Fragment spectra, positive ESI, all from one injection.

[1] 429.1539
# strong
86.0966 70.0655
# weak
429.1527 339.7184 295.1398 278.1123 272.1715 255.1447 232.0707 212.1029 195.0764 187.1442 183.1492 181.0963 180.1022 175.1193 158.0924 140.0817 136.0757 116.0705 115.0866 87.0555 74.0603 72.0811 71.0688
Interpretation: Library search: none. No confident formula. Low-mass fragments fit 136.0757 C8H10NO+, 86.0966 C5H12N+, 74.0603 C3H8NO+, 70.0655 C4H8N+. Possible markers: 136.0757 (tyrosine immonium), 86.0966 (leucine or isoleucine immonium), 70.0655 (proline immonium). RT 2.8 min.

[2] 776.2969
# strong
193.0859 [C11H13O3+] 161.0598 [C10H9O2+]
# weak
194.0893 165.0549 162.0632 136.0755 134.0684 133.0648 [C9H9O+] 120.0809 105.0699 [C8H9+] 86.0965 72.0811 70.0655
Interpretation: Tentative composition C34H50NO19+. Confidence 0.51. RT 2.9 min.

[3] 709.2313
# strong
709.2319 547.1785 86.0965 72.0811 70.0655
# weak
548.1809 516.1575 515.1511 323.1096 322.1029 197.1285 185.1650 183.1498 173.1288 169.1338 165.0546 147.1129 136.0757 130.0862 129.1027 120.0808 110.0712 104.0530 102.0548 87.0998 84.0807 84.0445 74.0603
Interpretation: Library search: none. No confident formula. Neutral losses: C6H10O5 to 547.1785. Low-mass fragments fit 169.1338 C9H17N2O+, 136.0757 C8H10NO+, 129.1027 C6H13N2O+, 120.0808 C8H10N+, 110.0712 C5H8N3+, 86.0965 C5H12N+, 84.0807 C5H10N+, 84.0445 C4H6NO+, 72.0811 C4H10N+, 70.0655 C4H8N+. Possible markers: 136.0757 (tyrosine immonium), 86.0965 (leucine or isoleucine immonium), 70.0655 (proline immonium). RT 2.8 min.

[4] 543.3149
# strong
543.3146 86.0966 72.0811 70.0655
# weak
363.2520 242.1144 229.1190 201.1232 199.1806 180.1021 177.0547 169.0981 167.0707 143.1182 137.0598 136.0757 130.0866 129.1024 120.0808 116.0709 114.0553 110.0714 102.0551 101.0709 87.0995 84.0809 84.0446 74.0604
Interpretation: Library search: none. No confident formula. Neutral losses: C6H12O6 to 363.2520. Low-mass fragments fit 130.0866 C6H12NO2+, 129.1024 C6H13N2O+, 120.0808 C8H10N+, 114.0553 C5H8NO2+, 102.0551 C4H8NO2+, 101.0709 C4H9N2O+, 86.0966 C5H12N+, 84.0809 C5H10N+, 84.0446 C4H6NO+, 74.0604 C3H8NO+, 72.0811 C4H10N+, 70.0655 C4H8N+. Possible markers: 120.0808 (phenylalanine immonium), 86.0966 (leucine or isoleucine immonium), 84.0809 (lysine or pipecolate immonium). RT 2.9 min.

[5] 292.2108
# strong
257.1566 179.1434 [C12H19O+] 161.1325 [C12H17+] 146.1174 139.0754 [C8H11O2+] 120.0808 95.0855 [C7H11+] 81.0700 [C6H9+]
# weak
275.2002 275.1669 145.1015 [C11H13+] 137.1325 [C10H17+] 137.0457 131.0851 [C10H11+] 123.0802 [C8H11O+] 119.0854 [C9H11+] 111.0806 [C7H11O+] 110.0714 109.1012 [C8H13+] 109.0648 [C7H9O+] 107.0855 [C8H11+] 105.0699 [C8H9+] 93.0697 [C7H9+] 91.0544 [C7H7+] 86.0965 83.0858 [C6H11+] 69.0703 [C5H9+] 67.0547 [C5H7+]
Interpretation: Ion formula C14H30NO5+; adduct and structure open. A better scan would help confirm this. Confidence 0.93. RT 2.9 min.

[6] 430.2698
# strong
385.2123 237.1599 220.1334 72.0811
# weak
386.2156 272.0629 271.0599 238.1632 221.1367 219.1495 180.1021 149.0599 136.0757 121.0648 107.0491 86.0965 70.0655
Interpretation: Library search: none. Candidate ion formulas, none certain: C24H36N3O4+ (score 0.21, explains 82%). Neutral losses: C2H7N to 385.2123. Low-mass fragments fit 121.0648 C8H9O+, 86.0965 C5H12N+, 72.0811 C4H10N+, 70.0655 C4H8N+. RT 2.9 min.

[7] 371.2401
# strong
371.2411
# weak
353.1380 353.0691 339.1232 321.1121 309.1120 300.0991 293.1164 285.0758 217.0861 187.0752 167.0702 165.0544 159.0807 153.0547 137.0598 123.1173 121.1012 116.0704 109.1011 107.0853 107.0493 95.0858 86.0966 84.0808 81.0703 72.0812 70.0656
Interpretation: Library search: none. No confident formula. Low-mass fragments fit 153.0547 C8H9O3+, 123.1173 C9H15+, 121.1012 C9H13+, 116.0704 C5H10NO2+, 109.1011 C8H13+, 107.0853 C8H11+, 107.0493 C7H7O+, 95.0858 C7H11+, 86.0966 C5H12N+, 84.0808 C5H10N+, 81.0703 C6H9+, 72.0812 C4H10N+, 70.0656 C4H8N+. Possible markers: 86.0966 (leucine or isoleucine immonium), 84.0808 (lysine or pipecolate immonium), 70.0656 (proline immonium). RT 3.0 min.

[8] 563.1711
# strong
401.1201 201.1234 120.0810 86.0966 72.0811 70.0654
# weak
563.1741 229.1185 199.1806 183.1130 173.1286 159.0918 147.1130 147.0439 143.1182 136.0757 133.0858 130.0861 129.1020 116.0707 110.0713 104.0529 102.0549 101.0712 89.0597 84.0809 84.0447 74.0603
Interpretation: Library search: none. No confident formula. Neutral losses: C6H10O5 to 401.1201. Low-mass fragments fit 173.1286 C8H17N2O2+, 159.0918 C10H11N2+, 147.1130 C6H15N2O2+, 143.1182 C7H15N2O+, 120.0810 C8H10N+, 116.0707 C5H10NO2+, 110.0713 C5H8N3+, 102.0549 C4H8NO2+, 101.0712 C4H9N2O+, 89.0597 C4H9O2+, 86.0966 C5H12N+, 84.0809 C5H10N+, 84.0447 C4H6NO+, 74.0603 C3H8NO+, 72.0811 C4H10N+, 70.0654 C4H8N+. Possible markers: 120.0810 (phenylalanine immonium), 110.0713 (histidine immonium), 89.0597 (polyethylene glycol unit). RT 2.8 min.

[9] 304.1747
# strong
227.0916 [C11H15O5+ (loss of C3H11NO)] 180.1019
# weak
228.0952 185.0811 [C9H13O4+] 181.1053 179.0696 166.0865 [C9H12NO2+] 159.1167 [C12H15+] 155.0704 [C8H11O3+] 151.0752 [C9H11O2+] 147.1170 [C11H15+] 147.0441 [C9H7O2+] 141.0546 [C7H9O3+] 138.0915 137.0597 [C8H9O2+] 133.1010 [C10H13+] 124.0758 121.1011 [C9H13+] 119.0856 [C9H11+] 109.1012 [C8H13+] 107.0856 [C8H11+] 105.0701 [C8H9+] 95.0854 [C7H11+] 95.0492 [C6H7O+] 93.0700 [C7H9+] 84.0811 81.0701 [C6H9+] 67.0546 [C5H7+]
Interpretation: Tentative composition C14H26NO6+. This spectrum alone may not be enough to confirm it. Confidence 0.63. RT 3.0 min.

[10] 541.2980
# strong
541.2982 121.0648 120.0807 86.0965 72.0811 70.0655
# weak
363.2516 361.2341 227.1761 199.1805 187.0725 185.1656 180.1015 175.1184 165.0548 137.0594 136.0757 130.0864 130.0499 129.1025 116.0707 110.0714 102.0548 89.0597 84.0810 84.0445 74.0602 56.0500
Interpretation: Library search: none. No confident formula. Low-mass fragments fit 136.0757 C8H10NO+, 129.1025 C6H13N2O+, 121.0648 C8H9O+, 120.0807 C8H10N+, 116.0707 C5H10NO2+, 102.0548 C4H8NO2+, 86.0965 C5H12N+, 84.0810 C5H10N+, 84.0445 C4H6NO+, 72.0811 C4H10N+, 70.0655 C4H8N+. Possible markers: 120.0807 (phenylalanine immonium), 86.0965 (leucine or isoleucine immonium), 84.0810 (lysine or pipecolate immonium). RT 3.0 min.

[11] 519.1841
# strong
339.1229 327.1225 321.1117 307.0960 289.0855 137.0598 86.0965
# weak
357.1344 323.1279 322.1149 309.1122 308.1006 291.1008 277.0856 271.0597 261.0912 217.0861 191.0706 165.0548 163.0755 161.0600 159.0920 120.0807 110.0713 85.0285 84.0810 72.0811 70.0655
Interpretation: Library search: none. No confident formula. Neutral losses: C6H12O6 to 339.1229. Low-mass fragments fit 159.0920 C10H11N2+, 120.0807 C8H10N+, 86.0965 C5H12N+, 85.0285 C4H5O2+, 84.0810 C5H10N+, 72.0811 C4H10N+, 70.0655 C4H8N+. Possible markers: 86.0965 (leucine or isoleucine immonium), 70.0655 (proline immonium). RT 3.0 min.

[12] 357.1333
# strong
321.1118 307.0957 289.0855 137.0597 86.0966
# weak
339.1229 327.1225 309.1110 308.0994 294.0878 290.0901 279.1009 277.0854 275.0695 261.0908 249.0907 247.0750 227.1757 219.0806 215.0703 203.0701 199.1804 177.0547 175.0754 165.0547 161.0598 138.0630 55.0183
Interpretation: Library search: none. No confident formula. Neutral losses: H2O to 339.1229, CH2O to 327.1225, 2 H2O to 321.1118. Low-mass fragments fit 86.0966 C5H12N+, 55.0183 C3H3O+. Possible markers: 86.0966 (leucine or isoleucine immonium). RT 2.8 min.

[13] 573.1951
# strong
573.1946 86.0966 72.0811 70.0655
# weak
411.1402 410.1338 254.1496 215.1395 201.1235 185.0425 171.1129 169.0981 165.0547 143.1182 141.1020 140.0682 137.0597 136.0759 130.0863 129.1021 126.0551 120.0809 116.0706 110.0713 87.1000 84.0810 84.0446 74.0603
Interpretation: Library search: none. No confident formula. Low-mass fragments fit 171.1129 C8H15N2O2+, 143.1182 C7H15N2O+, 136.0759 C8H10NO+, 126.0551 C6H8NO2+, 120.0809 C8H10N+, 86.0966 C5H12N+, 84.0810 C5H10N+, 84.0446 C4H6NO+, 74.0603 C3H8NO+, 72.0811 C4H10N+, 70.0655 C4H8N+. Possible markers: 86.0966 (leucine or isoleucine immonium), 84.0810 (lysine or pipecolate immonium), 70.0655 (proline immonium). RT 2.8 min.

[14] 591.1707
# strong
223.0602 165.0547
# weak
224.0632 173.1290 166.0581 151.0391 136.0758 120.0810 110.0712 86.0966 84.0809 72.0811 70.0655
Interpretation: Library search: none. No confident formula. Low-mass fragments fit 86.0966 C5H12N+, 72.0811 C4H10N+, 70.0655 C4H8N+. RT 2.8 min.

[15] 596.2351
# strong
320.1605 [C18H24O5+•] 233.0808 [C13H13O4+] 217.1340 203.0699 [C12H11O3+] 151.0393 [C8H7O3+] 136.0757 120.0810 86.0965 72.0811 70.0655
# weak
357.1339 [C20H21O6+] 339.1226 [C20H19O5+] 327.1240 [C19H19O5+] 321.1630 245.1285 223.1079 205.0858 [C12H13O3+] 201.1233 189.0910 [C12H13O2+] 187.0750 [C12H11O2+] 177.0908 [C11H13O2+] 175.0753 [C11H11O2+] 145.0649 [C10H9O+] 137.0597 [C8H9O2+] 110.0714 85.0286 [C4H5O2+] 84.0809 81.0339 [C5H5O+]
Interpretation: Tentative composition C28H38NO13+. Confidence 0.68. RT 2.8 min.

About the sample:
Organism: Mus musculus
MS platform: Q Exactive
Study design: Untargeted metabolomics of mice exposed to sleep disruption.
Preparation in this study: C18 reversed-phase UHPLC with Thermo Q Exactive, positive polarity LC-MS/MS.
Treatment: sleep disruption (group not specified)
Strain: C57BL/6N
Method: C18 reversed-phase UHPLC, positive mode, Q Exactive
Study: ONR MouseStudy
Repository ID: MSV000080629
